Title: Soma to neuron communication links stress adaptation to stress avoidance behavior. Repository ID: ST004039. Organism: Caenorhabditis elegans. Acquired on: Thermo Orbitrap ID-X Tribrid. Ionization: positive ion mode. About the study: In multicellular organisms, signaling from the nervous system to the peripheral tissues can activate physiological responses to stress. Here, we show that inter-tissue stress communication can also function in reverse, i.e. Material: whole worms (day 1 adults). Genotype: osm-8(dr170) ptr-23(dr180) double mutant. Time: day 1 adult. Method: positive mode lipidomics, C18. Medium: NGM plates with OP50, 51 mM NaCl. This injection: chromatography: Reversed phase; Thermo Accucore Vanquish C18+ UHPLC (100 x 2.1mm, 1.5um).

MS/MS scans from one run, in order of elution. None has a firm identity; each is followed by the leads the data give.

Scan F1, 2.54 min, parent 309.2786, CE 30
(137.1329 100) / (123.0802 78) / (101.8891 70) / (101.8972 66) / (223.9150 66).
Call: Ion formula C20H37O2+; adduct and structure open. Some main peaks are unassigned, so the spectrum may be mixed. The spectrum may be mixed.

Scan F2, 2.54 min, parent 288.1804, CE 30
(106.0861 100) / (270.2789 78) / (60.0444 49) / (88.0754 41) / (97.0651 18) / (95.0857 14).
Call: Best ion formula, uncertain: C14H26NO5+. (p = 0.76) The spectrum may be mixed.
Peaks: 106.0861 C4H12NO2+; 97.0651 C6H9O+; 95.0857 C7H11+; 88.0754 C4H10NO+; 60.0444 C2H6NO+

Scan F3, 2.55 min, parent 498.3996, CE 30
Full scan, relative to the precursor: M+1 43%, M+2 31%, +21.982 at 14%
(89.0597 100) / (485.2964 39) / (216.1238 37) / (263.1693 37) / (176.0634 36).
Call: Best ion formula, uncertain: C25H56NO8+. This scan alone may not settle the call.

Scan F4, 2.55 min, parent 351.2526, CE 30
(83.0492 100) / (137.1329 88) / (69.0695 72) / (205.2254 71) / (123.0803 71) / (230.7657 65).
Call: Best ion formula, uncertain: C21H35O4+. (p = 0.81) The spectrum may be mixed.
Peaks: 137.1329 C10H17+; 123.0803 C8H11O+; 83.0492 C5H7O+; 69.0695 C5H9+
Chance of each structure for C21H34O4 [M+H]+: CC1CCC(C(C)C)C2(C1)OCCC(CC1CC=CC(CC=O)O1)O2: 16%; CC(=CCO)CCC1OC1(CO)CCC=C(C)C(=O)C=C(C)C(C)C: 3%; not listed: 81%

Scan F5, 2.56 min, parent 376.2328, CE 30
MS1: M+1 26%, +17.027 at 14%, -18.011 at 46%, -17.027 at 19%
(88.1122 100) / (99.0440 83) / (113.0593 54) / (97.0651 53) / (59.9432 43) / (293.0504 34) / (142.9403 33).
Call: Best ion formula, uncertain: C18H34NO7+. (p = 0.67).
Peaks: 113.0593 C6H9O2+; 99.0440 C5H7O2+; 97.0651 C6H9O+; 88.1122 C5H14N+

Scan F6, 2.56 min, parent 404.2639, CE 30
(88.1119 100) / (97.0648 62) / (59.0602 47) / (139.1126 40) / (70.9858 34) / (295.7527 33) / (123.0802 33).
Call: Best ion formula, uncertain: C20H38NO7+. This scan alone may not settle the call. (p = 0.77) The spectrum may be mixed.
Peaks: 123.0802 C8H11O+; 97.0648 C6H9O+; 88.1119 C5H14N+

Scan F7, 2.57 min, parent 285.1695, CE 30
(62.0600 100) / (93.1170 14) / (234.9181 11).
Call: Best ion formula, uncertain: C15H25O5+. Another ion of the same compound would help confirm this. Some main peaks are unassigned, so the spectrum may be mixed. The spectrum may be mixed.

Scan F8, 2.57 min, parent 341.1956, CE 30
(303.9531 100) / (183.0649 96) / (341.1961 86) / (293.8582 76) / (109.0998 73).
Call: Best ion formula, uncertain: C18H29O6+. This scan alone may not settle the call. The spectrum may be mixed.

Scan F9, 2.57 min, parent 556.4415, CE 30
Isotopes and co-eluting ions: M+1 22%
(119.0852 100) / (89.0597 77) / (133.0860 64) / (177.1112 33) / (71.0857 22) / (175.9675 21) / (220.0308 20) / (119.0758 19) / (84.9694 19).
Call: Likely Octaethylene glycol monododecyl ether, CCCCCCCCCCCCOCCOCCOCCOCCOCCOCCOCCOCCO or a close isomer (C28H58O9, [M+NH4]+). (p = 0.75).
Peaks: 177.1112 C8H17O4+; 133.0860 C6H13O3+; 119.0852 C9H11+; 89.0597 C4H9O2+; 71.0857 C5H11+
Chance of each structure for C28H58O9 [M+NH4]+: Octaethylene glycol monododecyl ether, CCCCCCCCCCCCOCCOCCOCCOCCOCCOCCOCCOCCO: 75%; not listed: 25%

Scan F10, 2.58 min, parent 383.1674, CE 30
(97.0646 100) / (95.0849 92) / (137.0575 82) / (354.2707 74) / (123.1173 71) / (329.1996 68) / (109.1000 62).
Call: Likely formula C17H28O8 ([M+Na]+, ion C17H28NaO8+). Another ion of the same compound would help confirm this. (p = 0.80) The spectrum may be mixed.
Peaks: 137.0575 C6H10NaO2+; 123.1173 C9H15+; 109.1000 C8H13+; 97.0646 C6H9O+; 95.0849 C7H11+

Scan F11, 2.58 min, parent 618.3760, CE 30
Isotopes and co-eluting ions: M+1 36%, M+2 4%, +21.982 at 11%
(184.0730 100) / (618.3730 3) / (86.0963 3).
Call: Best ion formula, uncertain: C31H57NO9P+.
Peaks: 618.3730 C31H57NO9P+ precursor; 184.0730 C5H15NO4P+

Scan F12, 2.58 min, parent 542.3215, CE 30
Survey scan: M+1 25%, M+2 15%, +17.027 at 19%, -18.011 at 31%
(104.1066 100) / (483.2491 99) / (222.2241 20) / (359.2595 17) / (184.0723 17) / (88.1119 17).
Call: Best ion formula, uncertain: C26H50NNaO7P+.

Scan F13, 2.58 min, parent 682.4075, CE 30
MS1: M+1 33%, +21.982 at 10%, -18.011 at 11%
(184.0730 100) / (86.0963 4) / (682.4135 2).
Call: A weak lead: PS 30:4, C36H62NO10P, [M+H-H2O]+. This scan alone may not settle the call. (p = 0.67).
Peaks: 682.4135 C36H61NO9P+ precursor; 184.0730 C5H15NO4P+; 86.0963 C5H12N+

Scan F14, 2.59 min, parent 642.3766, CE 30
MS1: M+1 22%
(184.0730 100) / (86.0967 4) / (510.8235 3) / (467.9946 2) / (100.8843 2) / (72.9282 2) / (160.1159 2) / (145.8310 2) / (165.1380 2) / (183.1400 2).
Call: Best ion formula, uncertain: C33H57NO9P+. This scan alone may not settle the call. (p = 0.71).
Peaks: 184.0730 C5H15NO4P+

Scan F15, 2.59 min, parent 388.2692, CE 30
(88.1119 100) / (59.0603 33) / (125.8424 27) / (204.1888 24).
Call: Best ion formula, uncertain: C20H38NO6+. This scan alone may not settle the call. (p = 0.88) The spectrum may be mixed.
Peaks: 88.1119 C5H14N+

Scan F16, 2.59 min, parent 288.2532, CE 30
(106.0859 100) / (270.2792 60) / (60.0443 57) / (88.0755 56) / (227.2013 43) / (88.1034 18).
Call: Likely Lauryl diethanolamide, CCCCCCCCCCCC(=O)N(CCO)CCO or a close isomer (C16H33NO3, [M+H]+). Class: Fatty Acyls. (p = 0.75) The spectrum may be mixed.
Peaks: 106.0859 C4H12NO2+; 88.0755 C4H10NO+; 60.0443 C2H6NO+
Chance of each structure for C16H33NO3 [M+H]+: Lauryl diethanolamide, CCCCCCCCCCCC(=O)N(CCO)CCO: 75%; not listed: 25%

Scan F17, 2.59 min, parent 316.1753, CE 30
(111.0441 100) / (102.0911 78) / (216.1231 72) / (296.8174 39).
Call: Best ion formula, uncertain: C15H26NO6+. (p = 0.83) The spectrum may be mixed.
Peaks: 216.1231 C10H18NO4+; 111.0441 C6H7O2+; 102.0911 C5H12NO+

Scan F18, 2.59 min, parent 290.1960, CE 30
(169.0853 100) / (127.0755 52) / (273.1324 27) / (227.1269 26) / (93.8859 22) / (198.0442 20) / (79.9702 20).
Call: Best ion formula, uncertain: C14H28NO5+. This scan alone may not settle the call. Some main peaks are unassigned, so the spectrum may be mixed. The spectrum may be mixed.

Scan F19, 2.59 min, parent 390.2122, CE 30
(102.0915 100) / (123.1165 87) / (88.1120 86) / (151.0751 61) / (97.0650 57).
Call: Best ion formula, uncertain: C18H32NO8+. (p = 0.80) The spectrum may be mixed.
Peaks: 151.0751 C9H11O2+; 123.1165 C9H15+; 102.0915 C5H12NO+; 97.0650 C6H9O+; 88.1120 C5H14N+

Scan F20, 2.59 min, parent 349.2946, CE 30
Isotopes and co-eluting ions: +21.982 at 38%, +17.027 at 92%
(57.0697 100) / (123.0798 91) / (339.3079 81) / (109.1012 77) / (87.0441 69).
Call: Likely formula C19H40O5 ([M+H]+, ion C19H41O5+). This scan alone may not settle the call. (p = 0.70).
Peaks: 123.0798 C8H11O+; 109.1012 C8H13+; 87.0441 C4H7O2+; 57.0697 C4H9+
Chance of each structure for C19H40O5 [M+H]+: 2-[2-[2-(2-undecoxyethoxy)ethoxy]ethoxy]ethanol, CCCCCCCCCCCOCCOCCOCCOCCO: 28%; 1-dodecoxy-3-[2-(2-hydroxyethoxy)ethoxy]propan-2-ol, CCCCCCCCCCCCOCC(O)COCCOCCO: 4%; not listed: 68%

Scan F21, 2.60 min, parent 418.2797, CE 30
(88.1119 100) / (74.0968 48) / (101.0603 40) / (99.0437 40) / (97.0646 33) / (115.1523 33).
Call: Ion formula C21H40NO7+; adduct and structure open. This scan alone may not settle the call. (p = 0.90) The spectrum may be mixed.
Peaks: 101.0603 C5H9O2+; 99.0437 C5H7O2+; 97.0646 C6H9O+; 88.1119 C5H14N+; 74.0968 C4H12N+

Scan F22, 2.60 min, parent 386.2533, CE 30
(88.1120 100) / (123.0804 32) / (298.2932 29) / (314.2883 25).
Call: Best ion formula, uncertain: C20H36NO6+. This scan alone may not settle the call. (p = 0.87) The spectrum may be mixed.
Peaks: 123.0804 C8H11O+; 88.1120 C5H14N+

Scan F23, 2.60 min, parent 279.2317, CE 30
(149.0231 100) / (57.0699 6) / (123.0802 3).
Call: Ion formula C18H31O2+; adduct and structure open. This scan alone may not settle the call. Some main peaks are unassigned, so the spectrum may be mixed. The spectrum may be mixed.

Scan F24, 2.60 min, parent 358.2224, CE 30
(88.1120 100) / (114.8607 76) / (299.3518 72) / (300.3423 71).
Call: Best ion formula, uncertain: C18H32NO6+. Another ion of the same compound would help confirm this. Some main peaks are unassigned, so the spectrum may be mixed. The spectrum may be mixed.

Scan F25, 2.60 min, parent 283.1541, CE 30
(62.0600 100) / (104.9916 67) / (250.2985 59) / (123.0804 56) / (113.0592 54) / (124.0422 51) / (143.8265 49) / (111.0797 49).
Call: Best ion formula, uncertain: C15H23O5+. This scan alone may not settle the call. Some main peaks are unassigned, so the spectrum may be mixed. The spectrum may be mixed.
